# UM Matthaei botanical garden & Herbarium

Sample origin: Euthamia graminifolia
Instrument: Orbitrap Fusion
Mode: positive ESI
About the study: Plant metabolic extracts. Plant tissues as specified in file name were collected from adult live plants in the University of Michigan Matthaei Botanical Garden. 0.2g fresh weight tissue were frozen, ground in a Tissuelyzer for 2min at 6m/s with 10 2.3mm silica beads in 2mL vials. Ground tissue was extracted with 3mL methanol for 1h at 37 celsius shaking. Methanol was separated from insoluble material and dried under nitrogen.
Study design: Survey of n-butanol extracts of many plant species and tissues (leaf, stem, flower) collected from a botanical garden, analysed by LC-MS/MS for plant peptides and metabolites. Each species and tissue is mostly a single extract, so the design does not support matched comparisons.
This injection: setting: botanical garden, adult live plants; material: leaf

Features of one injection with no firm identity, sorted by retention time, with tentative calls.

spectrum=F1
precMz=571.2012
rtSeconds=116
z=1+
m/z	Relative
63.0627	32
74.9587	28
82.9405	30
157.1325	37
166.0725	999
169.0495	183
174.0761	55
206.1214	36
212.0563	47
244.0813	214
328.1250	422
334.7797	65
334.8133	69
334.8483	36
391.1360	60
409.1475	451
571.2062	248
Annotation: Losses from the precursor: C6H10O5 to 409.1475. Composition C24H36NaO14+; not identified further. A better scan would help confirm this.

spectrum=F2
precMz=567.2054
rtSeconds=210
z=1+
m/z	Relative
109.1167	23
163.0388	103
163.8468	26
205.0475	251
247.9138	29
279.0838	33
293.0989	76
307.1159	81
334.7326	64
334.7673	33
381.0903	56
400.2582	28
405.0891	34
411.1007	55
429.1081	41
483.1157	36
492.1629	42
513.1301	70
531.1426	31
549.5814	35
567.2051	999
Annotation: Tentative composition C25H36NaO13+.

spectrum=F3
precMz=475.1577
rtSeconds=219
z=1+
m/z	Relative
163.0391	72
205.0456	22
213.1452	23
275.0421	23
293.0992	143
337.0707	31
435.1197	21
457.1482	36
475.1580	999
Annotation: Losses from the precursor: H2O to 457.1482. Likely formula C22H28O10 ([M+Na]+, ion C22H28NaO10+). Estimated probability 0.86.

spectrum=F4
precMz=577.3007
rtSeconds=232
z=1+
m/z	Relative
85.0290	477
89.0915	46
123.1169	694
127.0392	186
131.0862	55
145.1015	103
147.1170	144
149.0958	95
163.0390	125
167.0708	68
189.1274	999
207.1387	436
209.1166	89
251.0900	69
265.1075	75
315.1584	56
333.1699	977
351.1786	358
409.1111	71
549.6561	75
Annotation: Tentative composition C31H45O10+. Estimated probability 0.60.

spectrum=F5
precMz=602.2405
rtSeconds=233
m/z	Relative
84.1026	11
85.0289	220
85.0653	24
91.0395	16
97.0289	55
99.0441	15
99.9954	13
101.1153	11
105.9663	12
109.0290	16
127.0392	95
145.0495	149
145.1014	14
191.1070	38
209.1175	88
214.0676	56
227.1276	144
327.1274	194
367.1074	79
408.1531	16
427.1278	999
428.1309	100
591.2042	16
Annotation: Tentative composition C25H41NNaO14+. This ion alone may not settle the call.

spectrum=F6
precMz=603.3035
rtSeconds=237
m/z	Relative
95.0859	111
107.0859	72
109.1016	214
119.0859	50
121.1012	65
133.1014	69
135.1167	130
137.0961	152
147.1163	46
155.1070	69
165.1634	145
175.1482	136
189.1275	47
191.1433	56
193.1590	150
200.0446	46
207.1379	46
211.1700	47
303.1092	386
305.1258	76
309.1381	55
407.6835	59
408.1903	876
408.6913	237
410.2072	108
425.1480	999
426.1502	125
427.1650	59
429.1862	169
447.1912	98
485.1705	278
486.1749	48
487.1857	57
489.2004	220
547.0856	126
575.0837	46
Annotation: By mass alone: 165.1634 C12H21+, 155.1070 C9H15O2+, 137.0961 C9H13O+, 135.1167 C10H15+, 133.1014 C10H13+, 109.1016 C8H13+, 107.0859 C8H11+, 95.0859 C7H11+.

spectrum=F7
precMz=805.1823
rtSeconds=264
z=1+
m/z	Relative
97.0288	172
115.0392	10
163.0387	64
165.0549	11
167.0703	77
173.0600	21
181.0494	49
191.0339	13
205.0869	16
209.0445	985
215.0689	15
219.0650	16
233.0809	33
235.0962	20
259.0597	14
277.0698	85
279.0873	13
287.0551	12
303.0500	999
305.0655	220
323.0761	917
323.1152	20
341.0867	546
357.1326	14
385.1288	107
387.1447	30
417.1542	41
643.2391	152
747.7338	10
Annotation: Assigned ions: 303.0500 C15H11O7+, 209.0445 C10H9O5+. Likely formula C36H36O21 ([M+H]+, ion C36H37O21+). Class: Flavonoids. Estimated probability 0.87.

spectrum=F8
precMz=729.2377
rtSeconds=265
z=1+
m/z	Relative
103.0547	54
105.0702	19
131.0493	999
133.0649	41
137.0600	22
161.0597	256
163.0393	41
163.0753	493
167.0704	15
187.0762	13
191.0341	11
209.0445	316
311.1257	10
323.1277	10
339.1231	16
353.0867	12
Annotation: By mass alone: 103.0547 C8H7+. Tentative formulas, best first: C36H41O16+, score 0.47; C34H42NaO16+, score 0.13.

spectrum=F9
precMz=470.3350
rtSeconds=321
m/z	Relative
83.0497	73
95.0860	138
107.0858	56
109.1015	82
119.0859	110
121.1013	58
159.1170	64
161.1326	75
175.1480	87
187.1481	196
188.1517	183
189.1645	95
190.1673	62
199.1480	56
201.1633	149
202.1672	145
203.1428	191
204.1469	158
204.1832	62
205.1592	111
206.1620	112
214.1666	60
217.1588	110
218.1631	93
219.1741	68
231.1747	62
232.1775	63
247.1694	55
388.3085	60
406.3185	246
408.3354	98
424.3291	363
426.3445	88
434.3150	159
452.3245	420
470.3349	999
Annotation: Losses from the precursor: H2O to 452.3245, 2 H2O to 434.3150, CH2O2 to 424.3291, CH2O2 + H2O to 406.3185. Composition C30H45O4+; not identified further. The selected precursor is its M+1 isotope peak.

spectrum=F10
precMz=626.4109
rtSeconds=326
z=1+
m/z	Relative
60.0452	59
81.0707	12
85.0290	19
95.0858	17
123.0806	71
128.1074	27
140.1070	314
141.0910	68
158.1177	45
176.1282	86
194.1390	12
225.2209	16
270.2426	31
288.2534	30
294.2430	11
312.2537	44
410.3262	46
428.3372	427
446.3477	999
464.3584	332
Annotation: Losses from the precursor: C6H10O5 to 464.3584, C6H12O6 to 446.3477. Tentatively the lipid HexCer 24:0;O6 (C30H59NO12, [M+H]+). Estimated probability 0.56.

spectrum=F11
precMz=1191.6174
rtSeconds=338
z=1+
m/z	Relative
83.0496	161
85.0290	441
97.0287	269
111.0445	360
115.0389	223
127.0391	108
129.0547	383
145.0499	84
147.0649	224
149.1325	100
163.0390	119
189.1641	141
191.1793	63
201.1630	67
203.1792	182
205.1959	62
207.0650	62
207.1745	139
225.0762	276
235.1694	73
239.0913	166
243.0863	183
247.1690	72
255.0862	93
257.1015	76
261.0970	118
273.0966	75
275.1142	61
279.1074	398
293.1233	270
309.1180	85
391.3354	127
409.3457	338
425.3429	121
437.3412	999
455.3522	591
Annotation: [M+H]+ of C58H94O25; a weak lead is CC1OC(OC2C(OC(=O)C34CCC(C)(C)CC3C3=CCC5C6(C)CCC(OC7OCC(O)C(O)C7OC7OC(C)C(O)C(OC8OCC(O)C(O)C8O)C7O)C(C)(CO)C6CCC5(C)C3(C)CC4)OC(CO)C(O)C2O)C(O)C(O)C1O or something close to it. Class: Prenol lipids. Estimated probability 0.52.
Candidates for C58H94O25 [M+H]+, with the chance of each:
  CC1OC(OC2C(OC(=O)C34CCC(C)(C)CC3C3=CCC5C6(C)CCC(OC7OCC(O)C(O)C7OC7OC(C)C(O)C(OC8OCC(O)C(O)C8O)C7O)C(C)(CO)C6CCC5(C)C3(C)CC4)OC(CO)C(O)C2O)C(O)C(O)C1O, p=0.07
  CC1OC(OC2C(OC3CCC4(C)C(CCC5(C)C4CC=C4C6CC(C)(C)CCC6(C(=O)OC6OCC(O)C(O)C6OC6OC(C)C(OC7OCC(O)C(O)C7O)C(O)C6O)C(O)CC45C)C3(C)C)OC(CO)C(O)C2O)C(O)C(O)C1O, p=0.06
  other, p=0.87

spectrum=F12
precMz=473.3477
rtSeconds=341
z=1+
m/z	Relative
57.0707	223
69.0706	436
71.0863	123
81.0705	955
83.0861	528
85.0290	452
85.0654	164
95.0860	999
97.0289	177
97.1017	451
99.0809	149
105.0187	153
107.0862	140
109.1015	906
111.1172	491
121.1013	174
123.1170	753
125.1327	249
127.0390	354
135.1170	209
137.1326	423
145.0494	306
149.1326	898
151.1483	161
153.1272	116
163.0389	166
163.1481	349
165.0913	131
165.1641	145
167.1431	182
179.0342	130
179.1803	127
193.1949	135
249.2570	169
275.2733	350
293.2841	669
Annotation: Losses from the precursor: C6H12O6 to 293.2841. Tentative composition C26H49O7+. This ion alone may not settle the call. Estimated probability 0.70.

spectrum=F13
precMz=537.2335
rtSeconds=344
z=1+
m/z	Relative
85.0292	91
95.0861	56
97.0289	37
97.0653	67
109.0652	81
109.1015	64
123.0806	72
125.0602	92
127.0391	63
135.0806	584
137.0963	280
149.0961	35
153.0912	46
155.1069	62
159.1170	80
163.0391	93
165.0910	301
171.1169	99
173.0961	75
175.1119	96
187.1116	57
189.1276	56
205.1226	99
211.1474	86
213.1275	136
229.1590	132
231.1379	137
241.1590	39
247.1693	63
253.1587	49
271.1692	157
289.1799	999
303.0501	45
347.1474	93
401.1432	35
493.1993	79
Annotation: Losses from the precursor: C12H20O10 to 213.1275. Tentative composition C27H37O11+. Estimated probability 0.69.

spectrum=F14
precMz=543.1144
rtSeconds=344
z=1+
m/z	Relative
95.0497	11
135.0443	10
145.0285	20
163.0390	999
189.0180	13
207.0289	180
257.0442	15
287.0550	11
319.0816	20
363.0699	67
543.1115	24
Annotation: Likely formula C26H22O13 ([M+H]+, ion C26H23O13+). Estimated probability 0.71.

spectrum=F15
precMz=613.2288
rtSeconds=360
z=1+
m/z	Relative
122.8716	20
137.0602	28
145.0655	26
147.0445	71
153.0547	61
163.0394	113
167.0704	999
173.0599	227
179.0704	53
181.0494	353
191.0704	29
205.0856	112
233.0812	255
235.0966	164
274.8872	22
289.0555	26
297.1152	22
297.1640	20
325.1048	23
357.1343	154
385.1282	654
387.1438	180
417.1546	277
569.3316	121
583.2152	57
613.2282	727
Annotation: Peaks explained: 417.1546 C22H25O8+, 385.1282 C21H21O7+, 181.0494 C9H9O4+, 167.0704 C9H11O3+. Tentative composition C32H37O12+. Class: Furanoid lignans. Estimated probability 0.82.

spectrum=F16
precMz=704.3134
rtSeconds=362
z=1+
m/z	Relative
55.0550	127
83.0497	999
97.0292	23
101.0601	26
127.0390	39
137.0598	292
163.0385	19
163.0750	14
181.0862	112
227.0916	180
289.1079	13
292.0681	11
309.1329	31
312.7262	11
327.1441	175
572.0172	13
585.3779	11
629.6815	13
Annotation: Peaks explained: 137.0598 C8H9O2+, 83.0497 C5H7O+. Tentative composition C32H50NO16+. Estimated probability 0.70.
